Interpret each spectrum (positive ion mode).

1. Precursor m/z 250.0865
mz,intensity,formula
151.0544,11,C12H7+ (loss of C4H5NO2)
169.0658,20,C12H9O+ (loss of C4H3NO)
176.0629,72,C14H8+•
177.0687,54,
178.0774,27,
179.0828,9,
203.0744,100,C15H9N+•
204.0806,53,
205.0836,11,
232.0788,8,
Assignment: Ion formula probably C16H12NO2+. The call may need more than this one scan. Confidence 0.53. Observed at 506 s.

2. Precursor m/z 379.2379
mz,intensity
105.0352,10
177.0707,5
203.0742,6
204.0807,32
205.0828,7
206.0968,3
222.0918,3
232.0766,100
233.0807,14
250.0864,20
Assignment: [M+NH4]+ of C24H27NO2: Octocrylene, CCCCC(CC)COC(=O)C(C#N)=C(c1ccccc1)c1ccccc1. Some main peaks are unassigned, so the spectrum may be mixed. Observed at 507 s.

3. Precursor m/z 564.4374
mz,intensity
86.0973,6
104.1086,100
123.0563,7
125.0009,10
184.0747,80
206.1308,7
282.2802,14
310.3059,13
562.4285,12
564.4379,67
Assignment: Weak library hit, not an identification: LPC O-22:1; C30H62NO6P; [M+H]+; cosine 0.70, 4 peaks. Fragments with one fitting formula: 123.0563 C6H7N2O+, 104.1086 C5H14NO+, 86.0973 C5H12N+. Often a marker: 104.1086 (choline); isomers are possible. Observed at 508 s.

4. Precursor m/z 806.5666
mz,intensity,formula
146.9812,14,
184.0736,100,
337.2726,7,
605.5698,4,
623.4989,12,
624.4993,8,
625.5112,9,
747.5045,12,C43H72O8P+ (loss of C3H9N)
749.5110,14,
806.5717,17,precursor
Assignment: Ion C46H81NO8P+, likely [M+H]+ of C46H80NO8P; structure open. Class: Glycerophospholipids. Confidence 0.90. Observed at 510 s.

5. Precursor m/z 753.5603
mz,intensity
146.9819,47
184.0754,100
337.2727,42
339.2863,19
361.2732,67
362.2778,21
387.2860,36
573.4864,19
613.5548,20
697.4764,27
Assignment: Ion formula probably C43H79NO7P+. The selected precursor is its M+1 isotope peak. Observed at 511 s.

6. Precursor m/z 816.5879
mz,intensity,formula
146.9823,4,
184.0740,100,
185.0775,10,
633.5168,4,
757.5154,11,C43H75NaO7P+ (loss of C3H9N)
758.5233,4,
816.5834,10,precursor
Assignment: Ion formula probably C46H84NNaO7P+. Confidence 0.85. Observed at 512 s.

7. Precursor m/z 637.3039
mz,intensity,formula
91.0553,8,C7H7+
147.1177,9,C11H15+
337.0201,10,
393.0805,24,
469.1103,6,
525.1837,30,
526.1636,8,
538.4788,7,
581.2392,100,C19H38N6NaO13+ (loss of C4H8)
582.2358,17,
Assignment: Ion formula probably C23H46N6NaO13+. Confidence 0.70. Observed at 519 s.
Candidates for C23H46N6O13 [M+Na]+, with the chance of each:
- Neomycin, NCC1OC(OC2C(CO)OC(OC3C(O)C(N)CC(N)C3OC3OC(CN)C(O)C(O)C3N)C2O)C(N)C(O)C1O (13%)
- not listed (87%)

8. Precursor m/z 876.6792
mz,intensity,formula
146.9825,9,
151.1198,6,
184.0745,100,
341.3244,6,C25H41+
815.5894,7,
817.6124,7,C49H86O7P+ (loss of C3H9N)
818.5974,10,
819.6157,9,
874.6633,9,
876.6802,23,precursor
Assignment: Tentatively the lipid PC O-44:6 (C52H94NO7P, [M+H]+). A better scan would help confirm this. Confidence 0.68. Observed at 520 s.

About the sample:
Species: Homo sapiens
Mass spectrometer: maXis
Run details: material: sputum; clinical group: cystic fibrosis; extract: ethyl acetate and methanol; method: Bruker maXis Impact II, C18 reversed-phase LC-MS/MS
Dataset: Longitudinal CF Sputum Samples
Accession: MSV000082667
